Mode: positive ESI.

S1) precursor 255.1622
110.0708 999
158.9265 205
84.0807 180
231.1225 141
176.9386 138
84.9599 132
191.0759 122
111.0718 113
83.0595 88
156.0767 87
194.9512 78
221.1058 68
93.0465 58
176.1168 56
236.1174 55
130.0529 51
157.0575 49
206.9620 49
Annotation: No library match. No confident formula. Fragments with one fitting formula: 84.0807 C5H10N+, 83.0595 C4H7N2+. Possible markers: 84.0807 (lysine or pipecolate immonium). RT = 14 s

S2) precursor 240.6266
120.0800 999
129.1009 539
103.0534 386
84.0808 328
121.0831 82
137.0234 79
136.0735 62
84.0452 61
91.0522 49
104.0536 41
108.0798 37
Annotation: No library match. No confident formula. RT = 28 s

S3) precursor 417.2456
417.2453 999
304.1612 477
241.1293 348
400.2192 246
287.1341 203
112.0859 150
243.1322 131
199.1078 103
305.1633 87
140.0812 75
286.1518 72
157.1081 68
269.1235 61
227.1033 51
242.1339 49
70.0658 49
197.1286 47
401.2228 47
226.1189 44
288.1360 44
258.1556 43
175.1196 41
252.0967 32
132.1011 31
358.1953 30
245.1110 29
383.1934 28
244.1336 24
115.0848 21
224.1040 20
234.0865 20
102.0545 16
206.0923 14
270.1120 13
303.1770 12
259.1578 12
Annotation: [M+H]+ of C17H32N6O6; a weak lead is Arg-Glu-Ile, CCC(C)C(NC(=O)C(CCC(=O)O)NC(=O)C(N)CCCN=C(N)N)C(=O)O or something close to it. Class: Polypeptides. RT = 30 s.
Structure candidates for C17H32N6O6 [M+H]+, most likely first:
  Arg-Glu-Ile, CCC(C)C(NC(=O)C(CCC(=O)O)NC(=O)C(N)CCCN=C(N)N)C(=O)O, p=0.16
  Arg-Glu-Leu, CC(C)CC(NC(=O)C(CCC(=O)O)NC(=O)C(N)CCCN=C(N)N)C(=O)O, p=0.10
  none of these, p=0.74
Peak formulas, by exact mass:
  70.0658: C4H8N+
  112.0859: C5H10N3+
  132.1011: C6H14NO2+
  140.0812: C6H10N3O+
  157.1081: C6H13N4O+
  197.1286: C10H17N2O2+
  199.1078: C9H15N2O3+
  226.1189: C10H16N3O3+ loss of C7H17N3O3
  241.1293: C10H17N4O3+ loss of C7H16N2O3
  243.1322: C11H19N2O4+ loss of C6H14N4O2
  258.1556: C10H20N5O3+ loss of C7H13NO3
  269.1235: C11H17N4O4+ loss of C6H16N2O2
  287.1341: C11H19N4O5+ loss of C6H14N2O
  304.1612: C11H22N5O5+ loss of C6H11NO
  358.1953: C16H28N3O6+ loss of CH5N3
  400.2192: C17H30N5O6+ loss of NH3
  417.2453: precursor

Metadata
Source given for the study: food fermentation metagenome
MS platform: maXis
Preparation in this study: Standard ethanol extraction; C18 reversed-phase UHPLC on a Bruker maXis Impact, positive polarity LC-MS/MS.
Extract: ethanol
Food category: Cheese_cow_hard
Material: cheddar cheese
Method: C18 RP-UHPLC, positive, maXis Impact
Project: GFOP - Food - Plate7 cheese
